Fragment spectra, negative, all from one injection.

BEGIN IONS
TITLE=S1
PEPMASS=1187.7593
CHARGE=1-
96.9698 12 H2O4P-
133.9551 9
149.0948 11 C8H14NaO-
152.9956 88
176.9361 12
255.2331 22 C16H31O2-
281.2480 40 C18H33O2-
697.9252 11
831.4630 18
1055.9106 14
1187.7532 100 precursor
END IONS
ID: [M+Na-2H]- of C61H116O16P2; a weak lead is CCCCCCC=CCCCCCCCC(=O)OC(COC(=O)CCCCCCCCCCCCCCCCC)COP(=O)(O)OCC(O)COP(=O)(O)OCC(O)COC(=O)CCCCCCCC=CCCCCCCCC or something close to it. Class: Glycerophospholipids. Another ion of the same compound would help confirm this.

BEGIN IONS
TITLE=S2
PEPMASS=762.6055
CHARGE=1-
78.9588 22 O3P-
96.9696 100 H2O4P-
156.1144 4
276.8634 6
577.1133 5
700.7207 6
END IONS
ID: Likely the lipid CerP 41:0;O2 (C41H84NO6P, [M+HCOO]-).

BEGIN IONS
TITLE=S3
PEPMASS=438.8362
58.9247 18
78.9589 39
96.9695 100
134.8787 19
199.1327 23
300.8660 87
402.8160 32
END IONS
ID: Reads as inorganic or metal-containing ion.

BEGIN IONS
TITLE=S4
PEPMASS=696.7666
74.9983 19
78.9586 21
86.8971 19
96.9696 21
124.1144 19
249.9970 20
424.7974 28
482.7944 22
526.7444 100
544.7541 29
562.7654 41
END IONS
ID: Reads as inorganic or metal-containing ion.

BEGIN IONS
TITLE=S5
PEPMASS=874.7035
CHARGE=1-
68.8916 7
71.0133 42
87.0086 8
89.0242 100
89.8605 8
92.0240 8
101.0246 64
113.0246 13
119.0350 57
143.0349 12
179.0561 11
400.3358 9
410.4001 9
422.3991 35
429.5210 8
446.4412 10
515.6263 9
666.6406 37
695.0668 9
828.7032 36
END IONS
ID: No confident formula. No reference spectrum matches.

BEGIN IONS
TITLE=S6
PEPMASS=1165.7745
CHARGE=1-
152.9959 100 C3H6O5P-
255.2331 49 C16H31O2-
281.2488 37 C18H33O2-
391.2259 15 C19H36O6P-
409.2362 8 C19H38O7P-
417.2417 6 C21H38O6P-
435.2521 33 C21H40O7P-
673.4838 21 C37H70O8P-
1165.7732 41 precursor
END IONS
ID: Ion C61H115O16P2-, likely [M-H]- of C61H116O16P2; structure open.
Structure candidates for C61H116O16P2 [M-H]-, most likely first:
  CCCCCCCCC=CCCCCCCCC(=O)OCC(O)COP(=O)(O)OCC(O)COP(=O)(O)OCC(COC(=O)CCCCCCCCCCCCCCC)OC(=O)CCCCCCCC=CCCCCCCCC (8%)
  CCCCCCCCC=CCCCCCCCC(=O)OCC(O)COP(=O)(O)OCC(O)COP(=O)(O)OCC(COC(=O)CCCCCCCC=CCCCCCCCC)OC(=O)CCCCCCCCCCCCCCC (5%)
  something else (87%)

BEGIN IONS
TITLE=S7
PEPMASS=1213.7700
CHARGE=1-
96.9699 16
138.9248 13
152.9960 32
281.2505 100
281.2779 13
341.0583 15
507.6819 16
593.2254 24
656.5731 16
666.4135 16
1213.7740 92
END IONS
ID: Best ion formula, uncertain: C65H115O16P2-.

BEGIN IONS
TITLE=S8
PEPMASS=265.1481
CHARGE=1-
96.9601 27 HO4S- (loss of C12H24)
265.1480 100 precursor
END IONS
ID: Best ion formula, uncertain: C12H25O4S-.
Structure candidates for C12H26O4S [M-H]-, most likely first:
  Dodecyl sulfate, CCCCCCCCCCCCOS(=O)(=O)O (30%)
  something else (70%)

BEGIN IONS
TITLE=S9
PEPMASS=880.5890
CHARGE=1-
124.8787 6
256.9268 8
331.1574 8
335.2956 100 C22H39O2-
605.2553 7
707.5587 8
782.6068 40
END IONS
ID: Tentatively the lipid PC 44:10 (C52H84NO8P, [M-H]-).

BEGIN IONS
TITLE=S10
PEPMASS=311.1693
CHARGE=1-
61.9013 1
179.1336 1
183.0119 3 C8H7O3S- (loss of C9H20)
216.0118 1
311.1691 100 precursor
END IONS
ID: Ion C17H27O3S-, likely [M-H]- of C17H28O3S; structure open.
Structure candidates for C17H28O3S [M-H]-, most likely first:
  C11-LAS, CCCCCCC(CCCC)c1ccc(S(=O)(=O)O)cc1 (30%)
  4-undecan-3-ylbenzenesulfonic acid, CCCCCCCCC(CC)c1ccc(S(=O)(=O)O)cc1 (8%)
  4-undecylbenzenesulfonic acid, CCCCCCCCCCCc1ccc(S(=O)(=O)O)cc1 (6%)
  something else (56%)

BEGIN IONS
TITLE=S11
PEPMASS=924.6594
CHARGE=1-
78.9588 34 O3P-
96.9696 100 H2O4P-
END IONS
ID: Ion C48H95NO13P-, likely [M+CH3COO]- of C46H92NO11P; structure open.

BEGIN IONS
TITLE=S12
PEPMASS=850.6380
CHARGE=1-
162.0235 5
235.2557 6
294.8373 5
305.2493 100 C20H33O2-
365.3435 42 C24H45O2-
417.7288 5
479.1639 5
540.5968 5
819.7871 7
END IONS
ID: Likely the lipid PE 44:4 (C49H90NO8P, [M-H]-).

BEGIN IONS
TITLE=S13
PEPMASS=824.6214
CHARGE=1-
70.9112 6
166.0153 6 C7H4NO4-
305.2484 100 C20H33O2-
327.1994 7
328.6918 7
336.2651 6
339.3272 42 C22H43O2-
652.3326 7
747.1465 8
824.6176 11 precursor
END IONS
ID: Likely the lipid PE 42:3 (C47H88NO8P, [M-H]-).

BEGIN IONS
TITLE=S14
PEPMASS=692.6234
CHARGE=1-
50.3865 8
60.6901 10
200.9164 11
390.3740 48 C26H48NO-
646.6154 100 C42H80NO3- (loss of CH2O2)
END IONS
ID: Composition C43H82NO5-; not identified further.

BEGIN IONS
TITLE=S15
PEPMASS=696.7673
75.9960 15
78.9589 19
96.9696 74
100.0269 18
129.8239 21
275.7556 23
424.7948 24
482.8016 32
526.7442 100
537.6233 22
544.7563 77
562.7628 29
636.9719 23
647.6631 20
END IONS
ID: Reads as inorganic or metal-containing ion.

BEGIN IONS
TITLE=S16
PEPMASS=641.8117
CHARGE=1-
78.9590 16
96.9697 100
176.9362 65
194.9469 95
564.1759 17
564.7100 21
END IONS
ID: Reads as inorganic or metal-containing ion.

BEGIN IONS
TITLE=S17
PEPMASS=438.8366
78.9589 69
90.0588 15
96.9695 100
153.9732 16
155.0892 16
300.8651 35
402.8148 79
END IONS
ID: Reads as inorganic or metal-containing ion. A better scan would help confirm this.

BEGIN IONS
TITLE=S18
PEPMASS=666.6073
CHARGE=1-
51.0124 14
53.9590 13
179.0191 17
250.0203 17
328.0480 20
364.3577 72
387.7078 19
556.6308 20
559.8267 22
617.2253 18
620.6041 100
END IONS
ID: Composition C41H80NO5-; not identified further.

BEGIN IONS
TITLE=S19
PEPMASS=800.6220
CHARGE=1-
96.9699 5 H2O4P-
194.9470 5
281.2487 100 C18H33O2-
339.3274 31 C22H43O2-
800.6249 14 precursor
END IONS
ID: Ion C45H87NO8P-, likely [M-H]- of C45H88NO8P; structure open.

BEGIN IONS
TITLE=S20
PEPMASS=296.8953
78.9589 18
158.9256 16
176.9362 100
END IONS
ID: Reads as inorganic or metal-containing ion.

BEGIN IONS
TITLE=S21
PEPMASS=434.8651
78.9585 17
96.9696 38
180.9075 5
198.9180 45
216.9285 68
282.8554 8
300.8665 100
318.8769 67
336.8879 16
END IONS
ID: Reads as inorganic or metal-containing ion.

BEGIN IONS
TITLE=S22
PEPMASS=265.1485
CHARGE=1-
96.9602 27 HO4S- (loss of C12H24)
265.1481 100 precursor
END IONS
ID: Ion C12H25O4S-, likely [M-H]- of C12H26O4S; structure open. Class: Organic sulfuric acids and derivatives. A better scan would help confirm this.
Structure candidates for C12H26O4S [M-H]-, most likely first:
  Dodecyl sulfate, CCCCCCCCCCCCOS(=O)(=O)O (28%)
  dodecan-5-yl hydrogen sulfate, CCCCCCCC(CCCC)OS(=O)(=O)O (4%)
  dodecan-4-yl hydrogen sulfate, CCCCCCCCC(CCC)OS(=O)(=O)O (3%)
  2-butyloctyl hydrogen sulfate, CCCCCCC(CCCC)COS(=O)(=O)O (3%)
  dodecan-6-yl hydrogen sulfate, CCCCCCC(CCCCC)OS(=O)(=O)O (3%)
  something else (59%)

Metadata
Sample origin: Homo sapiens
Mass spectrometer: Thermo Q Exactive Orbitrap
Extract: butanol-methanol (1:1)
Material: LNCaP AI cells
Method: negative polarity, reversed-phase C18
Strain: LNCaP AI
Sample: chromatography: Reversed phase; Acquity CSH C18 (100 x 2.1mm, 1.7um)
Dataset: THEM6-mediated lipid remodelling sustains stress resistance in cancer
